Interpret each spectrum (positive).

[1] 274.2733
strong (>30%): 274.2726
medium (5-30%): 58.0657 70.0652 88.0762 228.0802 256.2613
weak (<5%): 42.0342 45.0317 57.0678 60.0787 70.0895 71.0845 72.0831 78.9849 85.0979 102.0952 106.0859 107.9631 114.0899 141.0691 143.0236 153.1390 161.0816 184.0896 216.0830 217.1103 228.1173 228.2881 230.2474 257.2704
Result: Tentatively Lauryldiethanolamine, CCCCCCCCCCCCN(CCO)CCO or a related isomer (C16H35NO2, [M+H]+). Eluted at 1567 s.

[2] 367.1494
strong (>30%): 188.0702 [C11H10NO2+] 229.0960 [C13H13N2O2+]
medium (5-30%): 73.0285 [C3H5O2+] 95.0850 [C7H11+] 97.0259 138.0571 144.0784 159.0932 171.0921 [C11H11N2+] 183.0907 [C12H11N2+] 213.0710 [C5H13N2O7+] 217.0909 218.0662 [C8H12NO6+] 220.0845 228.0668 230.0733 240.0997 [C12H16O5+•] 244.0912 246.0803 277.1285 287.1298 290.8943 303.1320 [C16H19N2O4+ loss of CH2O2 + H2O] 307.1914 315.1034 331.1223 332.1081 349.1400 [C17H21N2O6+ loss of H2O] 349.1812
weak (<5%): 131.0295 156.0793 170.0578
Result: Likely formula C17H22N2O7 ([M+H]+, ion C17H23N2O7+). This scan alone may not settle the call. Confidence 0.76. Eluted at 1568 s.
Candidates for C17H22N2O7 [M+H]+, with the chance of each: 1-beta-D-Glucopyranosyl-L-tryptophan, NC(Cc1cn(C2OC(CO)C(O)C(O)C2O)c2ccccc12)C(=O)O: 0.26 | not listed: 0.74

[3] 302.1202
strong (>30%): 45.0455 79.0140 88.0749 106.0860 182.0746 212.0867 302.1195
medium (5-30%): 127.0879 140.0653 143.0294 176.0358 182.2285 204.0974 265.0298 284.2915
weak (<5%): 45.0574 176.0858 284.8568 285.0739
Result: The ion is C11H21NNaO7+. This ion alone may not settle the call. Eluted at 1578 s.

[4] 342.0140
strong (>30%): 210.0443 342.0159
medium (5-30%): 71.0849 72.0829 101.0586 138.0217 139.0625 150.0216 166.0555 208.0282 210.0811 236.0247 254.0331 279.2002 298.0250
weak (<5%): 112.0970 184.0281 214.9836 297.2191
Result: Precursor loses CO2 to 298.0250. By mass alone: 71.0849 C5H11+. Eluted at 1580 s.

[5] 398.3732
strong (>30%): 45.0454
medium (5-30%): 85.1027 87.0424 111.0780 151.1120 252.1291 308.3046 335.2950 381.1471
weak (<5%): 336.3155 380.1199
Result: Formula candidates: C23H48N3O2+ 0.31. Eluted at 1580 s.

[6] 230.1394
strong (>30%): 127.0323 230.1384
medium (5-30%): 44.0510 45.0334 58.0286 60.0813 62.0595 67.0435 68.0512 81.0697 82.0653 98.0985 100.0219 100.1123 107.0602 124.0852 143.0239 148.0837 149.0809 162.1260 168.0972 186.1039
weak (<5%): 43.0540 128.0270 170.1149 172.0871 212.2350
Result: Ion formula probably C12H16N5+. The call may need more than this one scan. Eluted at 1581 s.

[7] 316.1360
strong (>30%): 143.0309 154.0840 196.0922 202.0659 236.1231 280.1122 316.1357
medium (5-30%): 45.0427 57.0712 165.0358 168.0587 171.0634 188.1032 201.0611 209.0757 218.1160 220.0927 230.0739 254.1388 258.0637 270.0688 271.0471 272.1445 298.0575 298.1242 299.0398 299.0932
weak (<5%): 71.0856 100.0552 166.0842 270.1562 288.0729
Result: Ion formula probably C12H23NNaO7+. This scan alone may not settle the call. Eluted at 1589 s.

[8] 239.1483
strong (>30%): 45.0337 [C2H5O+] 89.0596 [C4H9O2+]
medium (5-30%): 43.0541 [C3H7+] 81.0708 [C6H9+] 90.0639 123.0391 139.0713
Result: Likely pentaethylene glycol, OCCOCCOCCOCCOCCO or a close isomer (C10H22O6, [M+H]+). Likely class: Organooxygen compounds. Confidence 0.78. Eluted at 1592 s.
Candidates for C10H22O6 [M+H]+, with the chance of each: pentaethylene glycol, OCCOCCOCCOCCOCCO: 0.37 | not listed: 0.63

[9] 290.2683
strong (>30%): 88.0750 [C4H10NO+] 242.2461 [C15H32NO+ loss of CH4O2] 290.2665 [C16H36NO3+ (precursor)]
medium (5-30%): 43.0539 [C3H7+] 55.0532 [C4H7+] 56.0495 [C3H6N+] 57.0704 [C4H9+] 58.0646 [C3H8N+] 60.0444 [C2H6NO+] 71.0842 88.0977 104.0687 111.0410 118.0843 122.0811 [C4H12NO3+] 172.9526 216.9763 272.2182 272.2542
weak (<5%): 139.0216
Result: Tentatively N,N-bis(2-hydroxyethyl)dodecan-1-amine oxide, CCCCCCCCCCCC[N+]([O-])(CCO)CCO or a related isomer (C16H35NO3, [M+H]+). Likely class: Organonitrogen compounds. Confidence 0.51. Eluted at 1593 s.
Candidates for C16H35NO3 [M+H]+, with the chance of each: N,N-bis(2-hydroxyethyl)dodecan-1-amine oxide, CCCCCCCCCCCC[N+]([O-])(CCO)CCO: 0.30 | not listed: 0.70

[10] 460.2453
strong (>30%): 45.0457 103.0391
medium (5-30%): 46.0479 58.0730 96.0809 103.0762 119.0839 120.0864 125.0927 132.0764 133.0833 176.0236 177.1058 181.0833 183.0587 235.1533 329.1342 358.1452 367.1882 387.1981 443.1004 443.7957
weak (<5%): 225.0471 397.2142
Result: Ion formula probably C25H30N7O2+. Eluted at 1595 s.

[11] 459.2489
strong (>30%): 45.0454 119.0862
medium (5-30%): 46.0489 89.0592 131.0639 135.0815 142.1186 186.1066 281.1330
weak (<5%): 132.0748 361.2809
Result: By mass alone: 135.0815 C9H11O+, 119.0862 C9H11+, 89.0592 C4H9O2+. Eluted at 1597 s.

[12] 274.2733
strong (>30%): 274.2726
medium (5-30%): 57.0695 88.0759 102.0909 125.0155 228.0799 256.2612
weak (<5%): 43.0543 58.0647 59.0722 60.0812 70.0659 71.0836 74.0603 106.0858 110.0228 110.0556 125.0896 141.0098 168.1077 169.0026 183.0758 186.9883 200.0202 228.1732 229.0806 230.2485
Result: The ion is C16H36NO2+. Eluted at 1600 s.

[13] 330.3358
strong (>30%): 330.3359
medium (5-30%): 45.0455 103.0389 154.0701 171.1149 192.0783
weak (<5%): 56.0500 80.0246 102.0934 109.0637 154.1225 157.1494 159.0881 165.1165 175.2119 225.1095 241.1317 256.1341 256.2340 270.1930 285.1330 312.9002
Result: By mass alone: 103.0389 C4H7O3+, 56.0500 C3H6N+. Eluted at 1603 s.

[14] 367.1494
strong (>30%): 130.0654 [C9H8N+] 144.0807 [C10H10N+] 188.0706 [C11H10NO2+] 229.0955 [C13H13N2O2+] 258.1122 [C15H16NO3+] 332.1152 [C17H18NO6+ loss of H2O + NH3]
medium (5-30%): 57.0707 [C4H9+] 60.0444 [C2H6NO+] 70.0658 [C4H8N+] 73.0406 [C2H5N2O+] 132.0786 156.0806 [C11H10N+] 170.0584 [C8H10O4+•] 178.9647 182.0390 183.0883 [C9H13NO3+•] 196.0768 [C13H10NO+] 199.1096 202.0828 203.0800 [C11H11N2O2+] 211.0931 [C6H15N2O6+] 215.0758 218.0646 [C8H12NO6+] 222.1561 242.0756 246.1131 [C14H16NO3+] 259.1149 271.1007 276.1196 296.0890 [C14H16O7+•] 303.1336 [C16H19N2O4+ loss of CH2O2 + H2O] 321.1417 324.2359 331.1224 333.1172 349.1352
Result: Likely 1-beta-D-Glucopyranosyl-L-tryptophan, NC(Cc1cn(C2OC(CO)C(O)C(O)C2O)c2ccccc12)C(=O)O or a close isomer (C17H22N2O7, [M+H]+). Confidence 0.81. Eluted at 1605 s.
Candidates for C17H22N2O7 [M+H]+, with the chance of each: Tryptophan 2-C-mannoside, NC(Cc1c(C2OC(CO)C(O)C(O)C2O)[nH]c2ccccc12)C(=O)O: 0.30 | 1-beta-D-Glucopyranosyl-L-tryptophan, NC(Cc1cn(C2OC(CO)C(O)C(O)C2O)c2ccccc12)C(=O)O: 0.22 | O=C(O)C1Cc2c([nH]c3ccccc23)C(C(O)C(O)C(O)C(O)CO)N1: 0.03 | not listed: 0.45

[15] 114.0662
strong (>30%): 44.0501 [C2H6N+ loss of C2H2N2O]
medium (5-30%): 56.0502 [C3H6N+ loss of CH2N2O] 57.0441 [C2H5N2+ loss of C2H3NO] 68.0494 72.0453 [C3H6NO+ loss of CH2N2] 99.0430 114.0653 [C4H8N3O+ (precursor)]
Result: Tentatively Creatinine, CN1CC(=O)NC1=N or a related isomer (C4H7N3O, [M+H]+). Confidence 0.54. Eluted at 1607 s.
Candidates for C4H7N3O [M+H]+, with the chance of each: Creatinine, CN1CC(=O)NC1=N: 0.48 | Cc1[nH]c(N)nc1O (in silico): 0.09 | not listed: 0.43

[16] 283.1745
strong (>30%): 45.0337 [C2H5O+] 89.0600 [C4H9O2+]
medium (5-30%): 83.0490 [C5H7O+] 83.0839 100.0376 238.1939
Result: Tentatively Hexaethylene glycol, OCCOCCOCCOCCOCCOCCO (C12H26O7, [M+H]+). Likely class: Organooxygen compounds. Confidence 0.67. Eluted at 1609 s.
Candidates for C12H26O7 [M+H]+, with the chance of each: Hexaethylene glycol, OCCOCCOCCOCCOCCOCCO: 0.67 | not listed: 0.33

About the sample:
Sample origin: Homo sapiens
Mass spectrometer: 6545 Q-TOF LC/MS
Dose: 20 uL injection
Title: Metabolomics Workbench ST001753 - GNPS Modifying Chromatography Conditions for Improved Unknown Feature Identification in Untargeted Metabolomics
